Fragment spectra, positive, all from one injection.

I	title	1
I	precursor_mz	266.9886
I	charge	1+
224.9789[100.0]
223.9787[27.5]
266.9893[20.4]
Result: Likely inorganic or metal-containing ion. RT = 68.7 min

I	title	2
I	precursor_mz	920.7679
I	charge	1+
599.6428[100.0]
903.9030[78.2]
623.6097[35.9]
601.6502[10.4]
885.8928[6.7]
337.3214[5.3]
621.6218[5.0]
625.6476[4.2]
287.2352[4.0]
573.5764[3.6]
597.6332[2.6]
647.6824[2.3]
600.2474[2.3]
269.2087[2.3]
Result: Ion formula probably C59H102NO6+. RT = 69.1 min

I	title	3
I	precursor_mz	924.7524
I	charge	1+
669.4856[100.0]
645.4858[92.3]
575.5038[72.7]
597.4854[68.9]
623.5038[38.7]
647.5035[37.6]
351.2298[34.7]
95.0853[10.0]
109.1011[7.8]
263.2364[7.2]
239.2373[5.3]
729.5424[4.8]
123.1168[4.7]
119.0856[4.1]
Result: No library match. Formula: undetermined. Fragments with one fitting formula: 109.1011 C8H13+, 95.0853 C7H11+. RT = 69.5 min

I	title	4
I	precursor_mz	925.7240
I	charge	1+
669.6077[100.0]
597.6194[91.3] C39H81O3+
645.6315[90.8]
670.6013[53.4]
646.6184[42.1]
598.6097[36.4]
621.6354[17.7] C45H81+
351.2992[11.8]
647.6077[8.9] C44H80NaO+
575.6024[8.0]
622.6152[7.8]
623.7316[6.0]
671.6162[4.6] C41H83O6+
352.3471[3.1]
Result: Ion formula C59H98NaO6+; adduct and structure open. This scan alone may not settle the call. RT = 69.6 min

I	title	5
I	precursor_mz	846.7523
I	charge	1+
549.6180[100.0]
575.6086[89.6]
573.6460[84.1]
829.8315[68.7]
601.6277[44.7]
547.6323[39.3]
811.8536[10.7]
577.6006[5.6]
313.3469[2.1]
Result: Ion formula probably C53H100NO6+. RT = 69.8 min

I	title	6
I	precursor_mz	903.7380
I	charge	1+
903.7393[100.0] precursor
601.5191[47.1]
95.0853[34.4] C7H11+
623.5005[33.1]
599.5027[25.7]
109.1010[22.0] C8H13+
621.4858[21.4]
121.1011[14.2] C9H13+
123.1167[12.9] C9H15+
646.4882[12.5]
624.5045[12.5]
135.1168[11.8] C10H15+
263.2370[11.6] C18H31O+
93.0696[11.0] C7H9+
Result: Ion formula probably C57H100NaO6+. RT = 70.1 min

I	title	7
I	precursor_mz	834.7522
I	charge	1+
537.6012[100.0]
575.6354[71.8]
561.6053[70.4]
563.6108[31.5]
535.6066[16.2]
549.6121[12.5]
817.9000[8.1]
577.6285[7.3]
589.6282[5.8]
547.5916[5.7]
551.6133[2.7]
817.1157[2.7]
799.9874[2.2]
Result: Ion formula probably C52H100NO6+. RT = 70.2 min

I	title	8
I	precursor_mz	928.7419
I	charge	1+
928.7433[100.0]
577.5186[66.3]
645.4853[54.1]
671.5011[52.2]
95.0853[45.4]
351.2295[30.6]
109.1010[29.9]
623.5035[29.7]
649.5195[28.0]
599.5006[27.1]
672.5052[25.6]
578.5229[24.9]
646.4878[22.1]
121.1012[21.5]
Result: Ion formula probably C59H100NaO6+. RT = 70.3 min

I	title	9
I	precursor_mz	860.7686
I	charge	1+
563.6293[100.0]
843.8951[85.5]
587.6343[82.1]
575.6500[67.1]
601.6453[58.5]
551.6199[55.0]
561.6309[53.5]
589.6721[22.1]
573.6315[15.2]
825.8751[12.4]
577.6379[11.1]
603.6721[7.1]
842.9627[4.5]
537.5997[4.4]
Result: Ion formula probably C54H102NO6+. RT = 70.3 min

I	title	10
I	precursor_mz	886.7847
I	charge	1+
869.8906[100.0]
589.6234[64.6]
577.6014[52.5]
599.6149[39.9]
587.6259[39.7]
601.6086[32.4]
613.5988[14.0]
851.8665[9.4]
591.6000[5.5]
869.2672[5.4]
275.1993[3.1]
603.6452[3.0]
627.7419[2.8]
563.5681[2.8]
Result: Ion formula C56H104NO6+; adduct and structure open. This scan alone may not settle the call. RT = 70.4 min

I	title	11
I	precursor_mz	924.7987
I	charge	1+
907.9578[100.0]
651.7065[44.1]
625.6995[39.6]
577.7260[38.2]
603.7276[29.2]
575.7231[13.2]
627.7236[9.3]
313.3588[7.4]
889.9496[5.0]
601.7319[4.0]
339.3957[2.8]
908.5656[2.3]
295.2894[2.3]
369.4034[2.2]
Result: Ion formula probably C59H106NO6+. RT = 70.5 min

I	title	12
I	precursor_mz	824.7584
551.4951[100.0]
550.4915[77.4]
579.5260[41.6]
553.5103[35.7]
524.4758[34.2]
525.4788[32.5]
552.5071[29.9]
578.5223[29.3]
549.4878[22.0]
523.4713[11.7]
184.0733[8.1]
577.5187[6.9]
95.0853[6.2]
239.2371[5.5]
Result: Ion formula probably C51H100NO6+. The selected precursor is its M+2 isotope peak. RT = 70.5 min

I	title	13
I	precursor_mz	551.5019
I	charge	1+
95.0853[100.0] C7H11+
109.1010[64.0] C8H13+
551.5020[35.5] precursor
123.1168[30.0] C9H15+
97.1009[26.5] C7H13+
239.2369[17.1] C16H31O+
137.1324[13.0] C10H17+
111.1166[7.3] C8H15+
151.1481[6.0] C11H19+
221.2264[5.2] C16H29+
439.2039[3.8]
165.1638[3.8]
121.1011[3.7]
135.1168[3.3]
Result: Ion formula C35H67O4+; adduct and structure open. RT = 70.5 min

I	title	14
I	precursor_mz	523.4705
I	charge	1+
523.4712[100.0] precursor
95.0853[34.2] C7H11+
109.1010[25.6] C8H13+
123.1167[17.5] C9H15+
211.2056[17.4] C14H27O+
239.2369[11.5] C16H31O+
97.1010[9.9] C7H13+
137.1324[9.0] C10H17+
385.2922[8.1]
111.1167[7.5] C8H15+
151.1481[3.4] C11H19+
221.2269[2.5] C16H29+
193.1952[2.3] C14H25+
125.1325[1.9] C9H17+
Result: Ion formula probably C33H63O4+. RT = 70.5 min

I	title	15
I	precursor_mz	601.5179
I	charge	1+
601.5195[100.0] precursor
95.0853[32.5] C7H11+
109.1011[21.8] C8H13+
121.1012[17.6] C9H13+
263.2371[16.9] C18H31O+
135.1169[16.3] C10H15+
123.1168[13.5] C9H15+
265.2526[13.1] C18H33O+
149.1326[11.3] C11H17+
97.1010[10.2] C7H13+
93.0696[7.9] C7H9+
107.0854[7.3] C8H11+
137.1325[7.0] C10H17+
163.1481[6.9] C12H19+
Result: Ion formula probably C39H69O4+. RT = 70.7 min

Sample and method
Organism: Papio anubis
Mass spectrometer: LTQ Orbitrap Velos (Thermo Scientific)
Sample: material: fetal cardiac tissue
Data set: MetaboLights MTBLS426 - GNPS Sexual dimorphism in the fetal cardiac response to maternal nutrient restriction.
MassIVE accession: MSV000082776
